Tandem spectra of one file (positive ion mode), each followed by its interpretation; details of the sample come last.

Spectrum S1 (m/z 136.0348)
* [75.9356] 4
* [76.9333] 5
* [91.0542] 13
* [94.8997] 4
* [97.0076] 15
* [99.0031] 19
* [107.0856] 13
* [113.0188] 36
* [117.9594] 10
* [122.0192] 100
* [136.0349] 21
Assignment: No confident match or formula. tR 18 s.

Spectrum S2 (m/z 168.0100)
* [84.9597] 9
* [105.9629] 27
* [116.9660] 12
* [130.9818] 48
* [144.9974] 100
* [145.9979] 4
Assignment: Reads as inorganic or metal-containing ion. (p = 0.80). tR 19 s.

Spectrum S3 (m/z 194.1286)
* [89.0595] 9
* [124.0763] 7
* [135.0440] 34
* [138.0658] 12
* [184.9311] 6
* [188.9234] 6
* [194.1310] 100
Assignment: Neutral losses: C4H8 to 138.0658. tR 20 s.

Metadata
Acquired on: Q Exactive
This injection: method: C18 reverse phase, positive mode, Q Exactive; run type: standard; material: six sulfonamide standard mix; extract: methanol-water (1:1)
Dataset: ONR Primary - Stool
Tags: metabolomics, GNPS, Humans, Sleep
